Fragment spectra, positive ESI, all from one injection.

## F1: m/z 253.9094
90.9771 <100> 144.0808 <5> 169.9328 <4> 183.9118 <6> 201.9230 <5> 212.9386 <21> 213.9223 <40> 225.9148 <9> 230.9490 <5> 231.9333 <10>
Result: Reads as inorganic or metal-containing ion. tR 3.1 min.

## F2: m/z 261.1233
86.0605 <43>(C4H8NO+) 120.0809 <100>(C8H10N+) 166.9456 <7> 170.0683 <4> 170.0963 <6>(C12H12N+) 184.9564 <5> 187.1228 <22>(C12H15N2+) 194.9405 <27> 212.9511 <14> 215.1177 <30>(C13H15N2O+) 217.9568 <9> 233.1280 <13>(C13H17N2O2+) 237.9082 <12> 243.1121 <4>(C14H15N2O2+) 261.1231 <81>(C14H17N2O3+ precursor)
Result: Ion C14H17N2O3+, likely [M+H]+ of C14H16N2O3; structure open. A better scan would help confirm this. tR 3.1 min.
Candidates for C14H16N2O3 [M+H]+, with the chance of each: cyclo(-L-Phe-D-6-Hyp), O=C1C(Cc2ccccc2)N=C(O)C2(O)CCCN12: 0.23 | cyclo(Phe-4-Hyp), O=C1C(Cc2ccccc2)N=C(O)C2CC(O)CN12: 0.20 | 3S-hydroxylcyclo(S-Pro-S-Phe), O=C1NC(Cc2ccccc2)C(=O)N2C(O)CCC12: 0.03 | something else: 0.54

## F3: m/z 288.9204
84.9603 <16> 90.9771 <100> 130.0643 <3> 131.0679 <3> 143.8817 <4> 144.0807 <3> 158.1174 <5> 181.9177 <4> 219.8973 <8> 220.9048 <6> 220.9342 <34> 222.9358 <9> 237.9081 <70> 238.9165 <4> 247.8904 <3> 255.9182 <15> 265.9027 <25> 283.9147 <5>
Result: Reads as inorganic or metal-containing ion. tR 3.1 min.

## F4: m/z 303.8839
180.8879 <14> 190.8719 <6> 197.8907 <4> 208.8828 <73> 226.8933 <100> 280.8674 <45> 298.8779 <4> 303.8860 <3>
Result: Reads as inorganic or metal-containing ion. tR 3.1 min.

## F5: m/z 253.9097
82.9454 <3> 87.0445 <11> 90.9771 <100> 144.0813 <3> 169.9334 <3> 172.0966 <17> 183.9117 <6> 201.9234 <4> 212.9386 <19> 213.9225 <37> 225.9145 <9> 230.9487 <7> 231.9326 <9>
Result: Reads as inorganic or metal-containing ion. tR 3.2 min.

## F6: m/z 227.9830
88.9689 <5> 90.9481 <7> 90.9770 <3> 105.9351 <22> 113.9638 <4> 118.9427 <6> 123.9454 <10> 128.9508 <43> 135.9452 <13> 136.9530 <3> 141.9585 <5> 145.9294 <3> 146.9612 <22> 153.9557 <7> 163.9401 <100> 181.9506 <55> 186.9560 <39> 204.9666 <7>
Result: Reads as inorganic or metal-containing ion. tR 3.2 min.

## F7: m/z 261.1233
86.0606 <36>(C4H8NO+) 114.0550 <15>(C5H8NO2+) 120.0809 <100>(C8H10N+) 166.9456 <10> 170.0683 <6> 184.9558 <5> 194.9407 <29> 212.9510 <17> 215.1179 <5>(C13H15N2O+) 217.9566 <8> 222.9718 <4> 233.1284 <8>(C13H17N2O2+) 235.9675 <3> 237.9085 <18> 255.9192 <4> 261.1232 <86>(C14H17N2O3+ precursor)
Result: Ion C14H17N2O3+, likely [M+H]+ of C14H16N2O3; structure open. A better scan would help confirm this. tR 3.2 min.
Candidates for C14H16N2O3 [M+H]+, with the chance of each: cyclo(-L-Phe-D-6-Hyp), O=C1C(Cc2ccccc2)N=C(O)C2(O)CCCN12: 0.11 | O=C(O)C1CC(O)CN1Cc1c[nH]c2ccccc12: 0.05 | cyclo(tyrosyl-prolyl), O=C1NC(Cc2ccc(O)cc2)C(=O)N2CCCC12: 0.04 | cyclo(Phe-4-Hyp), O=C1C(Cc2ccccc2)N=C(O)C2CC(O)CN12: 0.04 | something else: 0.76

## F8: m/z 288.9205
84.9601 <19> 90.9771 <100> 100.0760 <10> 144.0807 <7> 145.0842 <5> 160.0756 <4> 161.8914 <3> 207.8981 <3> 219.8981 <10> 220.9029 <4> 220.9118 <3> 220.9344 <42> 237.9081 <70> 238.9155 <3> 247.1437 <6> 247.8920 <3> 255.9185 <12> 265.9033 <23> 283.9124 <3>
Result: Reads as inorganic or metal-containing ion. tR 3.2 min.

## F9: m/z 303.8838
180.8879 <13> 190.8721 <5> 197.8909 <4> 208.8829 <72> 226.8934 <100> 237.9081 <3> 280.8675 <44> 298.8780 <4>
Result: Reads as inorganic or metal-containing ion. tR 3.2 min.

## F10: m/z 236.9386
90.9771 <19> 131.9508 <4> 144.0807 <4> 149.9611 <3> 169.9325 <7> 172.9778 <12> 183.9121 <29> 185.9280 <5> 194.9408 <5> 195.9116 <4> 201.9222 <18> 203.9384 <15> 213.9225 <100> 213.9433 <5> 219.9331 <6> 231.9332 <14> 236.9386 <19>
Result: Reads as inorganic or metal-containing ion. tR 3.2 min.

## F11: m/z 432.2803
87.0445 <5>(C4H7O2+) 89.0602 <100>(C4H9O2+ (piece *CCOCCO)) 133.0860 <68>(C6H13O3+ (piece *CCOCCOCCO)) 177.1121 <22>(C8H17O4+ (piece *CCOCCOCCOCCO)) 221.1385 <4> 371.2264 <3> 415.2536 <28>(C18H39O10+)
Result: Likely Nonaethylene glycol, OCCOCCOCCOCCOCCOCCOCCOCCOCCO (C18H38O10, [M+NH4]+). tR 3.3 min.
Candidates for C18H38O10 [M+NH4]+, with the chance of each: Nonaethylene glycol, OCCOCCOCCOCCOCCOCCOCCOCCOCCO: 0.88 | something else: 0.12

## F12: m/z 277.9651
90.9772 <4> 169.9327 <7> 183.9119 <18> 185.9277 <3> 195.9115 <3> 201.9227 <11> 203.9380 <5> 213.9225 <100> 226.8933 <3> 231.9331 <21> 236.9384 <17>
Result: Reads as inorganic or metal-containing ion. tR 3.3 min.

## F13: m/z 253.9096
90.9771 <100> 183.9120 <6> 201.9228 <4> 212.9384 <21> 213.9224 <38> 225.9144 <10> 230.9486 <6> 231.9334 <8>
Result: Reads as inorganic or metal-containing ion. tR 3.3 min.

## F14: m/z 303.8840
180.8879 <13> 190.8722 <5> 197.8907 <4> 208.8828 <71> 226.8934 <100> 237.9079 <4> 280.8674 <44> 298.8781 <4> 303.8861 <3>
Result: Reads as inorganic or metal-containing ion. tR 3.3 min.

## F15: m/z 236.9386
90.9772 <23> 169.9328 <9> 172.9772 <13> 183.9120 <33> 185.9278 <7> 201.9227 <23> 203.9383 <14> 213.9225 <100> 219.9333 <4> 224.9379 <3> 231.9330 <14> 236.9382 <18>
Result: Reads as inorganic or metal-containing ion. tR 3.3 min.

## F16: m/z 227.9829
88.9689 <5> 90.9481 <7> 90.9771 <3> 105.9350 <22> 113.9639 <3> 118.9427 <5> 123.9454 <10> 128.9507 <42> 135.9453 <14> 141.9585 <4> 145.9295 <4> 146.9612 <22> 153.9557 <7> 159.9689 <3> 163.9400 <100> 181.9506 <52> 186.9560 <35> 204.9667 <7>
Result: Reads as inorganic or metal-containing ion. tR 3.3 min.

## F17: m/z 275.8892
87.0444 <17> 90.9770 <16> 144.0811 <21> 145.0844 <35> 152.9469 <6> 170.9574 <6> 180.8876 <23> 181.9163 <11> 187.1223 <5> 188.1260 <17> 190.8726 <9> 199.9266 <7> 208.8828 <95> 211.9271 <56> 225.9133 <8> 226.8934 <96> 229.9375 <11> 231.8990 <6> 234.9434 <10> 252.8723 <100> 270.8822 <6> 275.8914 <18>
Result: Reads as inorganic or metal-containing ion. tR 3.3 min.

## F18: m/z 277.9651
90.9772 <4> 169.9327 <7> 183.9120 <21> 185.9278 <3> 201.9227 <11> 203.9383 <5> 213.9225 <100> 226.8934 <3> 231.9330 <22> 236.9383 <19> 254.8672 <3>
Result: Reads as inorganic or metal-containing ion. tR 3.4 min.

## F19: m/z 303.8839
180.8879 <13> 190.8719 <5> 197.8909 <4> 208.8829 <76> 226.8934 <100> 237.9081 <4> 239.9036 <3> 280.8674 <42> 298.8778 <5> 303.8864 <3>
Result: Reads as inorganic or metal-containing ion. tR 3.4 min.

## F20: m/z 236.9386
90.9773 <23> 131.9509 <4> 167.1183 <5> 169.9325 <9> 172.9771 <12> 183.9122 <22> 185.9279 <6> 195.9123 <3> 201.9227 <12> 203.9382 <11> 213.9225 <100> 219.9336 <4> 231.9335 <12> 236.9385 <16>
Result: Reads as inorganic or metal-containing ion. tR 3.4 min.

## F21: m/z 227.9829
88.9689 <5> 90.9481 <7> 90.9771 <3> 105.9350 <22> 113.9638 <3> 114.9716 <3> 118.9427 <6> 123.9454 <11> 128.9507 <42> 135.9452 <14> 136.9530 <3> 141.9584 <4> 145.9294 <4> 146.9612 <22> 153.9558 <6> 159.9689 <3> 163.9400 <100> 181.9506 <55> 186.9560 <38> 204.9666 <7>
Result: Reads as inorganic or metal-containing ion. tR 3.4 min.

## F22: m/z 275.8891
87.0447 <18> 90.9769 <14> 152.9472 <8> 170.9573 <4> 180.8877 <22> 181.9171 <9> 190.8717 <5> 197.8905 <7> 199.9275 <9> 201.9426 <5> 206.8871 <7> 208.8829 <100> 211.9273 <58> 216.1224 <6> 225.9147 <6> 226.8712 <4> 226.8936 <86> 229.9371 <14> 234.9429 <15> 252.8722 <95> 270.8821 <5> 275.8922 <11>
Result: Reads as inorganic or metal-containing ion. tR 3.4 min.

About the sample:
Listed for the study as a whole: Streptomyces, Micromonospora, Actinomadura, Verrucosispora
Instrument: Q Exactive
Time: 7 days
Strain: PTE-083
Material: bacterial culture crude extract
Medium: medium A1
Method: Q Exactive, C18, positive mode
Extract: ethyl acetate
Data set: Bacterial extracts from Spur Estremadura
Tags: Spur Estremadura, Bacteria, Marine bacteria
